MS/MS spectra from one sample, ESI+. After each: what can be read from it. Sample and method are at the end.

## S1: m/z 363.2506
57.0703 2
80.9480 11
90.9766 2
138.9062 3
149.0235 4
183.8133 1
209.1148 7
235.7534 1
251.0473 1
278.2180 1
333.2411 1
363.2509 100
Tentative composition C20H36NaO4+. Retention 5.2 min.

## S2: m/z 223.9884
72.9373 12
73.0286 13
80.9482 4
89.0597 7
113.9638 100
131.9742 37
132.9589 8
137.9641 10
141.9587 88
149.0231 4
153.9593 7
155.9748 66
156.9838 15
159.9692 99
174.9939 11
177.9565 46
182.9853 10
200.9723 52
Reads as inorganic or metal-containing ion. Confidence 0.80. Retention 5.1 min.

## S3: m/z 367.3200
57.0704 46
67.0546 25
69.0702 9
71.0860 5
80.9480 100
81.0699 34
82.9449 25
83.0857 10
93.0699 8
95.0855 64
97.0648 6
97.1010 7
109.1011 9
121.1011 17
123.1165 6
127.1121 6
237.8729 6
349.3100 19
Tentative composition C23H43O3+. Confidence 0.61. Retention 5.3 min.
Annotated peaks: 349.3100 = C23H41O2+; 127.1121 = C8H15O+; 123.1165 = C9H15+; 121.1011 = C9H13+; 109.1011 = C8H13+; 97.1010 = C7H13+; 97.0648 = C6H9O+; 95.0855 = C7H11+; 93.0699 = C7H9+; 83.0857 = C6H11+; 81.0699 = C6H9+; 71.0860 = C5H11+; 69.0702 = C5H9+; 67.0546 = C5H7+; 57.0704 = C4H9+

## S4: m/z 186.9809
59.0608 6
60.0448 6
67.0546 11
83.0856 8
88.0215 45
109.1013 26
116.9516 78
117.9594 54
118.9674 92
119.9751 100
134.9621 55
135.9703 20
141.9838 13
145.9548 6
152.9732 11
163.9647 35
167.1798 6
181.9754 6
Reads as inorganic or metal-containing ion. Confidence 0.80. Retention 5.3 min.

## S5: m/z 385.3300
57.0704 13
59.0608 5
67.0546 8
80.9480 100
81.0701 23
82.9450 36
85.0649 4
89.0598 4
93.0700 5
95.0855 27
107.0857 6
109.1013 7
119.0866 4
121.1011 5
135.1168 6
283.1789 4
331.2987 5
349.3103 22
Tentative composition C23H45O4+. Some main peaks are unassigned, so the spectrum may be mixed. Retention 5.1 min.

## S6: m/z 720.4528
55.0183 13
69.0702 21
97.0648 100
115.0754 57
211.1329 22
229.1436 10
C36H66NO13+; most likely C36H62O13 as [M+NH4]+. No structure assigned. Confidence 0.90. Retention 5.2 min.
Annotated peaks: 229.1436 = C12H21O4+; 211.1329 = C12H19O3+; 115.0754 = C6H11O2+; 97.0648 = C6H9O+; 69.0702 = C5H9+; 55.0183 = C3H3O+

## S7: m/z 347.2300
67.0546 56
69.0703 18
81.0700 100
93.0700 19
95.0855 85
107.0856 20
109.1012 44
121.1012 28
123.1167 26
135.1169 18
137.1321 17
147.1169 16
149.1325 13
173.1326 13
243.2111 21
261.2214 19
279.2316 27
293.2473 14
By mass alone: 149.1325 C11H17+, 147.1169 C11H15+, 137.1321 C10H17+, 135.1169 C10H15+, 123.1167 C9H15+, 121.1012 C9H13+, 109.1012 C8H13+, 107.0856 C8H11+, 95.0855 C7H11+, 93.0700 C7H9+, 81.0700 C6H9+, 69.0703 C5H9+, 67.0546 C5H7+. Retention 5.2 min.

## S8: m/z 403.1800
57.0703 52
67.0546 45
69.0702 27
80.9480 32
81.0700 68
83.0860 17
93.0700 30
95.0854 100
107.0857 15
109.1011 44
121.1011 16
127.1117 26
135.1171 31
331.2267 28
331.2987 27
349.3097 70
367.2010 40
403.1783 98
By mass alone: 135.1171 C10H15+, 127.1117 C8H15O+, 121.1011 C9H13+, 109.1011 C8H13+, 107.0857 C8H11+, 95.0854 C7H11+, 93.0700 C7H9+, 83.0860 C6H11+, 81.0700 C6H9+, 69.0702 C5H9+, 67.0546 C5H7+, 57.0703 C4H9+. Retention 5.3 min.

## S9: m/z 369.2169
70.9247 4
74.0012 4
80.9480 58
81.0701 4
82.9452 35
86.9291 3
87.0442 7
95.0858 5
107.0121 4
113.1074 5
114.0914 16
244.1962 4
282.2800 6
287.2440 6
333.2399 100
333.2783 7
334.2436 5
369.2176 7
Composition C19H35ClNaO3+; not identified further. This scan alone may not settle the call. Some main peaks are unassigned, so the spectrum may be mixed. Retention 5.2 min.

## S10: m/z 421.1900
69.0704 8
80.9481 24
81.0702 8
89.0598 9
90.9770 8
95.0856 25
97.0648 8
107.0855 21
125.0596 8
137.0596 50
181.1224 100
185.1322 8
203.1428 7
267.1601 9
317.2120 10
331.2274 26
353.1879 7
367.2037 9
By mass alone: 125.0596 C7H9O2+, 107.0855 C8H11+, 97.0648 C6H9O+, 95.0856 C7H11+, 89.0598 C4H9O2+, 81.0702 C6H9+, 69.0704 C5H9+. Retention 5.2 min.

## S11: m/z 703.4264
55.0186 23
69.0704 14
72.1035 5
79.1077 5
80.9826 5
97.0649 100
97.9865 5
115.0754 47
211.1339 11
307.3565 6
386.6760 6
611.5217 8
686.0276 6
Tentative composition C36H63O13+. Confidence 0.71. Retention 5.2 min.
Annotated peaks: 115.0754 = C6H11O2+; 97.0649 = C6H9O+; 80.9826 = HO5+; 69.0704 = C5H9+; 55.0186 = C3H3O+

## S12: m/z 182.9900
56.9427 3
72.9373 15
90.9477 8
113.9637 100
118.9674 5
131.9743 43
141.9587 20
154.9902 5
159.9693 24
Reads as inorganic or metal-containing ion. Confidence 0.80. Retention 5.2 min.

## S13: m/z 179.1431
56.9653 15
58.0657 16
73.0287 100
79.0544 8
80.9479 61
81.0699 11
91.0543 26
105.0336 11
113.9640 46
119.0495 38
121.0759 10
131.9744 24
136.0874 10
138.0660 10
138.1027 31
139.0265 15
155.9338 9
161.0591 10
Composition C12H19O+; not identified further. This scan alone may not settle the call. Some main peaks are unassigned, so the spectrum may be mixed. Retention 5.1 min.

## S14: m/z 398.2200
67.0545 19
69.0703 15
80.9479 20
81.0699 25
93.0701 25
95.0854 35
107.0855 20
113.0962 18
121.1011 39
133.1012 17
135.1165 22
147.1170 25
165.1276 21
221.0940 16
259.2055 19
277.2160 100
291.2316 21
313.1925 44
By mass alone: 165.1276 C11H17O+, 147.1170 C11H15+, 135.1165 C10H15+, 133.1012 C10H13+, 121.1011 C9H13+, 113.0962 C7H13O+, 107.0855 C8H11+, 95.0854 C7H11+, 93.0701 C7H9+, 81.0699 C6H9+, 69.0703 C5H9+, 67.0545 C5H7+. Retention 5.3 min.

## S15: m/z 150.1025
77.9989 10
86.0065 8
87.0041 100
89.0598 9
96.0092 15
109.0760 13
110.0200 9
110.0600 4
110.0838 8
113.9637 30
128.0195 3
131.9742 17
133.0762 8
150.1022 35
Composition C8H12N3+; not identified further. This scan alone may not settle the call. Some main peaks are unassigned, so the spectrum may be mixed. Retention 5.1 min.

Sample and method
Source given for the study: environmental samples
MS platform: Q Exactive
Preparation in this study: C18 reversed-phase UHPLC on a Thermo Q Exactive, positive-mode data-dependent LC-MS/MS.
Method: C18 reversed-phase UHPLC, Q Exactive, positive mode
Dataset: EMP 500 Metabolomics
